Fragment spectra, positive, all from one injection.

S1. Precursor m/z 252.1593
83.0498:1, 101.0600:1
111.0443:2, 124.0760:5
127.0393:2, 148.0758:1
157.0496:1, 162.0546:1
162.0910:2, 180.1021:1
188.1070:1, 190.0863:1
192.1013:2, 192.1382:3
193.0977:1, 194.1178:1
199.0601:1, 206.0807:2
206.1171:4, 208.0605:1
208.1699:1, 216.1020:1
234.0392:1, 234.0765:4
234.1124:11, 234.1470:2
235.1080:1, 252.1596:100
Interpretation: Tentative composition C14H22NO3+. Retention time: 64 s.

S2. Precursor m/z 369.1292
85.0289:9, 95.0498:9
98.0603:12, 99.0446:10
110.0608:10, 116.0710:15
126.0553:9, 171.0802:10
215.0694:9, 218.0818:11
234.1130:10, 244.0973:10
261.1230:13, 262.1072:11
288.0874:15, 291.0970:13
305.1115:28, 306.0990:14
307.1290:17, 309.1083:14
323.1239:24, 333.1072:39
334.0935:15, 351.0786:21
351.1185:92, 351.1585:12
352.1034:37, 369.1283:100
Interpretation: Precursor loses NH3 to 352.1034, H2O + NH3 to 334.0935, CH2O2 to 323.1239, C2H4O2 to 309.1083. Small ions: 126.0553 C6H8NO2+, 116.0710 C5H10NO2+, 110.0608 C6H8NO+, 99.0446 C5H7O2+, 98.0603 C5H8NO+, 95.0498 C6H7O+, 85.0289 C4H5O2+. Retention time: 76 s.

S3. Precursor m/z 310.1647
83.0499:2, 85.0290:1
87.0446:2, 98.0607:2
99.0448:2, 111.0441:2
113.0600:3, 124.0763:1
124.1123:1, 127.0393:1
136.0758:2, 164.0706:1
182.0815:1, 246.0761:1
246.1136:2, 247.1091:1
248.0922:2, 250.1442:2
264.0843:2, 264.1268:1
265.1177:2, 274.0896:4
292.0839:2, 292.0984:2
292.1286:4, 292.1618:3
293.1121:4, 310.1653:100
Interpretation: Tentative composition C16H24NO5+. Confidence 0.58. Retention time: 76 s.
Assigned peaks: 310.1653 precursor | 250.1442 C14H20NO3+ loss of C2H4O2 | 248.0922 C13H14NO4+ loss of C3H10O | 246.1136 C14H16NO3+ loss of C2H8O2 | 182.0815 C9H12NO3+ loss of C7H12O2 | 164.0706 C9H10NO2+ loss of C7H14O3 | 136.0758 C8H10NO+ loss of C8H14O4 | 127.0393 C6H7O3+ loss of C10H17NO2 | 124.1123 C8H14N+ loss of C8H10O5 | 124.0763 C7H10NO+ loss of C9H14O4 | 113.0600 C6H9O2+ loss of C10H15NO3 | 111.0441 C6H7O2+ loss of C10H17NO3 | 99.0448 C5H7O2+ | 98.0607 C5H8NO+ | 87.0446 C4H7O2+ | 85.0290 C4H5O2+ | 83.0499 C5H7O+

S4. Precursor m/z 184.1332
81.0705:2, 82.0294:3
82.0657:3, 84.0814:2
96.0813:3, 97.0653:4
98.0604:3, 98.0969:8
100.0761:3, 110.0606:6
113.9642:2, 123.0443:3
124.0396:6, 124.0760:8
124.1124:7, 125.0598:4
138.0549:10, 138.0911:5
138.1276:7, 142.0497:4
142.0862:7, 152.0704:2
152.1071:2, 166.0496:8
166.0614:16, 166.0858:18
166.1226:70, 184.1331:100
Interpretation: Likely formula C10H17NO2 ([M+H]+, ion C10H18NO2+). Confidence 0.85. Retention time: 75 s.
Assigned peaks: 184.1331 precursor | 166.1226 C10H16NO+ loss of H2O | 142.0862 C7H12NO2+ loss of C3H6 | 138.1276 C9H16N+ loss of CH2O2 | 138.0911 C8H12NO+ loss of C2H6O | 125.0598 C7H9O2+ loss of C3H9N | 124.1124 C8H14N+ loss of C2H4O2 | 124.0760 C7H10NO+ loss of C3H8O | 110.0606 C6H8NO+ loss of C4H10O | 100.0761 C5H10NO+ loss of C5H8O | 98.0969 C6H12N+ loss of C4H6O2 | 98.0604 C5H8NO+ loss of C5H10O | 97.0653 C6H9O+ loss of C4H9NO | 96.0813 C6H10N+ loss of C4H8O2

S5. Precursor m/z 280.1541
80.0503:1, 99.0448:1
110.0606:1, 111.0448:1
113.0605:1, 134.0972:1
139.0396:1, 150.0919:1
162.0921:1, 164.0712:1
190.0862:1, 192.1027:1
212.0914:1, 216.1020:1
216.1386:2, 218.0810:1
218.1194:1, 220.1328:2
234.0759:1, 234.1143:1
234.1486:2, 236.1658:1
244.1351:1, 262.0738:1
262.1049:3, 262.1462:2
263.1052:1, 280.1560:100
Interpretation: Composition C15H22NO4+; not identified further. Confidence 0.92. Retention time: 81 s.
Assigned peaks: 280.1560 precursor | 236.1658 C14H22NO2+ loss of CO2 | 234.1486 C14H20NO2+ loss of CH2O2 | 218.0810 C12H12NO3+ loss of C3H10O | 216.1386 C14H18NO+ loss of CH2O2 + H2O | 216.1020 C13H14NO2+ loss of C2H8O2 | 212.0914 C10H14NO4+ loss of C5H8 | 192.1027 C11H14NO2+ loss of C4H8O2 | 190.0862 C11H12NO2+ loss of C4H10O2 | 164.0712 C9H10NO2+ loss of C6H12O2 | 162.0921 C10H12NO+ loss of C5H10O3 | 150.0919 C9H12NO+ loss of C6H10O3 | 139.0396 C7H7O3+ loss of C8H15NO | 134.0972 C9H12N+ loss of C6H10O4 | 113.0605 C6H9O2+ loss of C9H13NO2 | 111.0448 C6H7O2+ loss of C9H15NO2 | 110.0606 C6H8NO+ loss of C9H14O3 | 99.0448 C5H7O2+ loss of C10H15NO2 | 80.0503 C5H6N+

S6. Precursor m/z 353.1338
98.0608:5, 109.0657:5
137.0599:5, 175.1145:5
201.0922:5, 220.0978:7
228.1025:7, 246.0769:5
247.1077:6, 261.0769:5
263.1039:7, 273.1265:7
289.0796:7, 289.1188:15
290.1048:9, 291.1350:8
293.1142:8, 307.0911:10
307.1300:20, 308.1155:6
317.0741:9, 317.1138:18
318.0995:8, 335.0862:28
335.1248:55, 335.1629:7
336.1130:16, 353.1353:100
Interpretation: Tentative composition C16H21N2O7+. Confidence 0.85. Retention time: 97 s.
Assigned peaks: 353.1353 precursor | 335.1248 C16H19N2O6+ loss of H2O | 317.1138 C16H17N2O5+ loss of 2 H2O | 307.1300 C15H19N2O5+ loss of CH2O2 | 293.1142 C14H17N2O5+ loss of C2H4O2 | 291.1350 C15H19N2O4+ loss of CH2O3 | 289.1188 C15H17N2O4+ loss of CH2O2 + H2O | 263.1039 C13H15N2O4+ loss of C3H6O3 | 261.0769 C14H13O5+ loss of C2H8N2O2 | 247.1077 C13H15N2O3+ loss of C3H6O4 | 246.0769 C13H12NO4+ loss of C3H9NO3 | 228.1025 C14H14NO2+ loss of C2H7NO5 | 220.0978 C12H14NO3+ loss of C4H7NO4 | 201.0922 C13H13O2+ loss of C3H8N2O5 | 137.0599 C8H9O2+ | 109.0657 C7H9O+ | 98.0608 C5H8NO+

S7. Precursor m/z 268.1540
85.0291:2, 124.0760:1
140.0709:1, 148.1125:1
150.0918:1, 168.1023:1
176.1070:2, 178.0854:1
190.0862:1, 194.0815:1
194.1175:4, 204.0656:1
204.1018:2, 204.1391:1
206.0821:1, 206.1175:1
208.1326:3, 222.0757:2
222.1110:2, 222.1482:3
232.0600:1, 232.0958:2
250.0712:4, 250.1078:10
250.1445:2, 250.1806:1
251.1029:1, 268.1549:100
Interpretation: Composition C14H22NO4+; not identified further. Retention time: 100 s.

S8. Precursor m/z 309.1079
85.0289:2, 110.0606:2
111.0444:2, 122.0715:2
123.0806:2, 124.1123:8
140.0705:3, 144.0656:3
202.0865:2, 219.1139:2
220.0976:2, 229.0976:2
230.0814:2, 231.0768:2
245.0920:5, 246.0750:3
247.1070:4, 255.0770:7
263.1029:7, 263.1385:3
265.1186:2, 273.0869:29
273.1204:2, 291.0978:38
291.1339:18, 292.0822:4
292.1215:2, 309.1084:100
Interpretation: Likely formula C14H16N2O6 ([M+H]+, ion C14H17N2O6+). Confidence 0.87. Retention time: 77 s.
Assigned peaks: 309.1084 precursor | 292.0822 C14H14NO6+ loss of NH3 | 291.0978 C14H15N2O5+ loss of H2O | 273.0869 C14H13N2O4+ loss of 2 H2O | 265.1186 C13H17N2O4+ loss of CO2 | 263.1029 C13H15N2O4+ loss of CH2O2 | 255.0770 C14H11N2O3+ loss of 3 H2O | 245.0920 C13H13N2O3+ loss of CH2O2 + H2O | 231.0768 C12H11N2O3+ loss of C2H6O3 | 230.0814 C13H12NO3+ loss of CH5NO3 | 229.0976 C13H13N2O2+ loss of CH4O4 | 220.0976 C12H14NO3+ loss of C2H3NO3 | 219.1139 C12H15N2O2+ loss of C2H2O4 | 202.0865 C12H12NO2+ loss of C2H5NO4 | 144.0656 C6H10NO3+ loss of C8H7NO3 | 140.0705 C7H10NO2+ loss of C7H7NO4 | 124.1123 C8H14N+ loss of C6H3NO6 | 111.0444 C6H7O2+ loss of C8H10N2O4 | 110.0606 C6H8NO+ loss of C8H9NO5 | 85.0289 C4H5O2+

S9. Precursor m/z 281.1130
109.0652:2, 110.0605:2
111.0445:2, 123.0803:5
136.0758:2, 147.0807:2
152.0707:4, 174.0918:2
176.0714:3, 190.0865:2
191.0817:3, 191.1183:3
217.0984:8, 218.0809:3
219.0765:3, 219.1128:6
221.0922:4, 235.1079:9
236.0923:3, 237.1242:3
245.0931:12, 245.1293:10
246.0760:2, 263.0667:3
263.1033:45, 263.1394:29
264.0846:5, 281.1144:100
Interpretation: Composition C13H17N2O5+; not identified further. This scan alone may not settle the call. Confidence 0.96. Retention time: 72 s.
Assigned peaks: 281.1144 precursor | 263.1033 C13H15N2O4+ loss of H2O | 246.0760 C13H12NO4+ loss of H2O + NH3 | 245.0931 C13H13N2O3+ loss of 2 H2O | 237.1242 C12H17N2O3+ loss of CO2 | 236.0923 C12H14NO4+ loss of CH3NO | 235.1079 C12H15N2O3+ loss of CH2O2 | 221.0922 C11H13N2O3+ loss of C2H4O2 | 219.1128 C12H15N2O2+ loss of CH2O3 | 219.0765 C11H11N2O3+ loss of C2H6O2 | 218.0809 C12H12NO3+ loss of CH5NO2 | 217.0984 C12H13N2O2+ loss of CH2O2 + H2O | 191.1183 C11H15N2O+ loss of C2H2O4 | 191.0817 C10H11N2O2+ loss of C3H6O3 | 190.0865 C11H12NO2+ loss of C2H5NO3 | 176.0714 C10H10NO2+ loss of C3H7NO3 | 174.0918 C11H12NO+ loss of C2H5NO4 | 152.0707 C8H10NO2+ loss of C5H7NO3 | 147.0807 C10H11O+ loss of C3H6N2O4 | 136.0758 C8H10NO+ loss of C5H7NO4 | 111.0445 C6H7O2+ loss of C7H10N2O3 | 110.0605 C6H8NO+ loss of C7H9NO4 | 109.0652 C7H9O+ loss of C6H8N2O4

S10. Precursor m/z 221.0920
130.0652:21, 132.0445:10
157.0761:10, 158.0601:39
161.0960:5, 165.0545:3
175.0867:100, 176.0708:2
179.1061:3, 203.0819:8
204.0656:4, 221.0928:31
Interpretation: [M+H]+ of C11H12N2O3; best candidate, uncertain: Oxindolylalanine, NC(CC1C(=O)Nc2ccccc21)C(=O)O. Likely class: Indoles and derivatives. Confidence 0.64. Retention time: 101 s.
Assigned peaks: 221.0928 precursor | 203.0819 C11H11N2O2+ loss of H2O | 175.0867 C10H11N2O+ loss of CH2O2 | 158.0601 C10H8NO+ loss of CH5NO2 | 157.0761 C10H9N2+ loss of CH2O2 + H2O | 132.0445 C8H6NO+ loss of C3H7NO2 | 130.0652 C9H8N+ loss of C2H5NO3
Candidates for C11H12N2O3 [M+H]+, with the chance of each: 64% Oxindolylalanine, NC(CC1C(=O)Nc2ccccc21)C(=O)O | 4% O=C(O)C1CC2c3ccccc3NOC2N1 | 4% 2-(3-amino-2-oxo-3,4-dihydro-1H-quinolin-4-yl)acetic acid, NC1C(=O)Nc2ccccc2C1CC(=O)O | 3% O=C(O)C1CC2(O)c3ccccc3NC2N1 | 25% none of these

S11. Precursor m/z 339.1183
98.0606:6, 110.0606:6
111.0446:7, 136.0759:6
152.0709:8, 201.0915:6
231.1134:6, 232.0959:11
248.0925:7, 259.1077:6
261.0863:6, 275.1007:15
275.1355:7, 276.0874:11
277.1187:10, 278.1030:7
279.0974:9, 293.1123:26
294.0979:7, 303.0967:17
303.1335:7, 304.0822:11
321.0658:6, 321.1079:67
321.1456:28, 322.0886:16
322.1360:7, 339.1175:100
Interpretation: Precursor loses H2O to 321.1079, H2O + NH3 to 304.0822, CH3NO to 294.0979, C2H4O2 to 279.0974. Small ions: 152.0709 C8H10NO2+, 136.0759 C8H10NO+, 111.0446 C6H7O2+, 110.0606 C6H8NO+, 98.0606 C5H8NO+. Retention time: 97 s.

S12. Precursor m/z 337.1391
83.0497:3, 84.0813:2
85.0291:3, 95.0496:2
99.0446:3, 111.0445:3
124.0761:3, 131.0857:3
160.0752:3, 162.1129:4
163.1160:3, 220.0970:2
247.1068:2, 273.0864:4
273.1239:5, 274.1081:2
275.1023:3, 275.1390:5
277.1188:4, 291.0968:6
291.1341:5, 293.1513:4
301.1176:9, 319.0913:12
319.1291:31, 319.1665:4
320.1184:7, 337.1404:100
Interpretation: Tentative composition C16H21N2O6+. This scan alone may not settle the call. Confidence 0.83. Retention time: 98 s.
Assigned peaks: 337.1404 precursor | 319.1291 C16H19N2O5+ loss of H2O | 293.1513 C15H21N2O4+ loss of CO2 | 291.1341 C15H19N2O4+ loss of CH2O2 | 277.1188 C14H17N2O4+ loss of C2H4O2 | 275.1390 C15H19N2O3+ loss of CH2O3 | 274.1081 C15H16NO4+ loss of CH5NO2 | 273.1239 C15H17N2O3+ loss of CH2O2 + H2O | 220.0970 C12H14NO3+ loss of C4H7NO3 | 162.1129 C7H16NO3+ loss of C9H5NO3 | 160.0752 C10H10NO+ loss of C6H11NO5 | 131.0857 C10H11+ | 124.0761 C7H10NO+ | 111.0445 C6H7O2+ | 99.0446 C5H7O2+ | 95.0496 C6H7O+ | 85.0291 C4H5O2+ | 84.0813 C5H10N+ | 83.0497 C5H7O+

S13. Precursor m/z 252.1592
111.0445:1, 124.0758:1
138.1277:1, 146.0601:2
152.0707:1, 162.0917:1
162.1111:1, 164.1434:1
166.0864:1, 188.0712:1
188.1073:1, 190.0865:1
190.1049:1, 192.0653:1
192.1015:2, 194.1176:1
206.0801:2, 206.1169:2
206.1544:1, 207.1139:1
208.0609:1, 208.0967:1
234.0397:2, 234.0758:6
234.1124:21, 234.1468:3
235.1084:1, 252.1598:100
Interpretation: Tentative composition C14H22NO3+. Retention time: 91 s.

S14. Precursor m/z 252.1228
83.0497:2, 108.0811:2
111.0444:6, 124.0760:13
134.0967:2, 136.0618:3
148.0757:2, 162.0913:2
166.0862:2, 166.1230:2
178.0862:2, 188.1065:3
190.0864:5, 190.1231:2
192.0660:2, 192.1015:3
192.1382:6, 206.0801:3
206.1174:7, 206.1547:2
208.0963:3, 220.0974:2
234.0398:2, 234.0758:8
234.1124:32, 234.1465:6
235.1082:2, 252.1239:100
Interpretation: Likely formula C13H17NO4 ([M+H]+, ion C13H18NO4+). Confidence 0.89. Retention time: 78 s.
Assigned peaks: 252.1239 precursor | 234.1124 C13H16NO3+ loss of H2O | 220.0974 C12H14NO3+ loss of CH4O | 206.1174 C12H16NO2+ loss of CH2O2 | 192.1015 C11H14NO2+ loss of C2H4O2 | 192.0660 C10H10NO3+ loss of C3H8O | 190.1231 C12H16NO+ loss of CH2O3 | 190.0864 C11H12NO2+ loss of C2H6O2 | 178.0862 C10H12NO2+ loss of C3H6O2 | 166.1230 C10H16NO+ loss of C3H2O3 | 166.0862 C9H12NO2+ loss of C4H6O2 | 162.0913 C10H12NO+ loss of C3H6O3 | 148.0757 C9H10NO+ loss of C4H8O3 | 136.0618 C4H10NO4+ loss of C9H8 | 134.0967 C9H12N+ loss of C4H6O4 | 124.0760 C7H10NO+ loss of C6H8O3 | 111.0444 C6H7O2+ loss of C7H11NO2 | 108.0811 C7H10N+ loss of C6H8O4 | 83.0497 C5H7O+ loss of C8H11NO3

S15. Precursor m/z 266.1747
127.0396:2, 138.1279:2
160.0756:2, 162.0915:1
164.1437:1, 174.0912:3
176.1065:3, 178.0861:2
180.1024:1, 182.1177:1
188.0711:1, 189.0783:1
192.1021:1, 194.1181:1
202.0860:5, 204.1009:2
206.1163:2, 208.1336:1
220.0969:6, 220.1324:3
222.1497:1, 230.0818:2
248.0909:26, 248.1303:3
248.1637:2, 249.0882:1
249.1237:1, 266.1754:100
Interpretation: Composition C15H24NO3+; not identified further. Retention time: 92 s.

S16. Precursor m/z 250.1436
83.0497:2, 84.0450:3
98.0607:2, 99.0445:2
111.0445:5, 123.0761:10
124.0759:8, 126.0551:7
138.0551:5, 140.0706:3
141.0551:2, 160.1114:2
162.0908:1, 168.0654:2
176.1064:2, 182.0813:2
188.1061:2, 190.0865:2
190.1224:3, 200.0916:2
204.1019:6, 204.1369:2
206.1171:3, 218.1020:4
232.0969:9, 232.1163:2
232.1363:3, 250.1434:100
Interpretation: Composition C14H20NO3+; not identified further. Confidence 1.00. Retention time: 70 s.
Assigned peaks: 250.1434 precursor | 204.1019 C12H14NO2+ loss of C2H6O | 190.1224 C12H16NO+ loss of C2H4O2 | 190.0865 C11H12NO2+ loss of C3H8O | 182.0813 C9H12NO3+ loss of C5H8 | 168.0654 C8H10NO3+ loss of C6H10 | 141.0551 C7H9O3+ loss of C7H11N | 140.0706 C7H10NO2+ loss of C7H10O | 138.0551 C7H8NO2+ loss of C7H12O | 126.0551 C6H8NO2+ loss of C8H12O | 124.0759 C7H10NO+ loss of C7H10O2 | 111.0445 C6H7O2+ loss of C8H13NO | 99.0445 C5H7O2+ loss of C9H13NO | 98.0607 C5H8NO+ loss of C9H12O2 | 84.0450 C4H6NO+ loss of C10H14O2 | 83.0497 C5H7O+ loss of C9H13NO2

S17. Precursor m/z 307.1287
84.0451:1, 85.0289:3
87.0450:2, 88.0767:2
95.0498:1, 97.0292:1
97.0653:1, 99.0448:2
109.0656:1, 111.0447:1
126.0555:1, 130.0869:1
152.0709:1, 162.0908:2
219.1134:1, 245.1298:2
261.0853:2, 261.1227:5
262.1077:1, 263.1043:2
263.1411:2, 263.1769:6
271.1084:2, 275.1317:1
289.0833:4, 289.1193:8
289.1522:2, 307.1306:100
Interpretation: Tentative composition C15H19N2O5+. This scan alone may not settle the call. Confidence 0.80. Retention time: 64 s.
Assigned peaks: 307.1306 precursor | 289.1193 C15H17N2O4+ loss of H2O | 271.1084 C15H15N2O3+ loss of 2 H2O | 263.1043 C13H15N2O4+ loss of C2H4O | 262.1077 C14H16NO4+ loss of CH3NO | 245.1298 C14H17N2O2+ loss of CH2O3 | 219.1134 C12H15N2O2+ loss of C3H4O3 | 152.0709 C8H10NO2+ loss of C7H9NO3 | 130.0869 C6H12NO2+ loss of C9H7NO3 | 126.0555 C6H8NO2+ loss of C9H11NO3 | 111.0447 C6H7O2+ loss of C9H12N2O3 | 109.0656 C7H9O+ loss of C8H10N2O4 | 99.0448 C5H7O2+ | 97.0653 C6H9O+ | 97.0292 C5H5O2+ | 95.0498 C6H7O+ | 88.0767 C4H10NO+ | 87.0450 C4H7O2+ | 85.0289 C4H5O2+ | 84.0451 C4H6NO+

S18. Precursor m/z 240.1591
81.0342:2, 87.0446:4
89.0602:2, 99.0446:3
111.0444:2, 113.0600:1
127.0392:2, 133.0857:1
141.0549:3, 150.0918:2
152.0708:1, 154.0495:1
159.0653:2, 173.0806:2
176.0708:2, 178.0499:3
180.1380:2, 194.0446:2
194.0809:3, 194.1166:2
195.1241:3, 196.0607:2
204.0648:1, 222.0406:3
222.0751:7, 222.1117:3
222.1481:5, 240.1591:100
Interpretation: Composition C13H22NO3+; not identified further. This scan alone may not settle the call. Retention time: 72 s.

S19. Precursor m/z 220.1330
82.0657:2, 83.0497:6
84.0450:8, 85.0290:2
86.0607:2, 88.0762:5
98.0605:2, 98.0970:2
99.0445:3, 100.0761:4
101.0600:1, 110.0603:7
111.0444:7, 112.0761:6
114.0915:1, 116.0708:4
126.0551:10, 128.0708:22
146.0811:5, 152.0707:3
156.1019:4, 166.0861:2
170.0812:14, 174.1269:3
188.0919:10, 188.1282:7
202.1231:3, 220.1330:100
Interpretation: Likely formula C13H17NO2 ([M+H]+, ion C13H18NO2+). Confidence 0.77. Retention time: 71 s.
Assigned peaks: 220.1330 precursor | 202.1231 C13H16NO+ loss of H2O | 166.0861 C9H12NO2+ loss of C4H6 | 156.1019 C8H14NO2+ loss of C5H4 | 152.0707 C8H10NO2+ loss of C5H8 | 128.0708 C6H10NO2+ loss of C7H8 | 126.0551 C6H8NO2+ loss of C7H10 | 116.0708 C5H10NO2+ loss of C8H8 | 114.0915 C6H12NO+ loss of C7H6O | 112.0761 C6H10NO+ loss of C7H8O | 111.0444 C6H7O2+ loss of C7H11N | 110.0603 C6H8NO+ loss of C7H10O | 101.0600 C5H9O2+ loss of C8H9N | 100.0761 C5H10NO+ loss of C8H8O | 99.0445 C5H7O2+ loss of C8H11N | 98.0970 C6H12N+ loss of C7H6O2 | 98.0605 C5H8NO+ loss of C8H10O | 88.0762 C4H10NO+ loss of C9H8O | 86.0607 C4H8NO+ loss of C9H10O | 85.0290 C4H5O2+ loss of C9H13N | 84.0450 C4H6NO+ loss of C9H12O | 83.0497 C5H7O+ loss of C8H11NO | 82.0657 C5H8N+ loss of C8H10O2

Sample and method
Source given for the study: environmental samples
Mass spectrometer: Q Exactive
Sample: time: 20 h; treatment: xenobiotic mix spike; storage ph: 2; setting: coastal seawater pier; dose: 100 ng; material: seawater extracted on PPL resin
Dataset: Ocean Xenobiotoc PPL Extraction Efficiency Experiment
Tags: DOM, Xenobiotics, PPL Solid Phase Extraction, Extraction Efficiency, Non-Targeted Screening
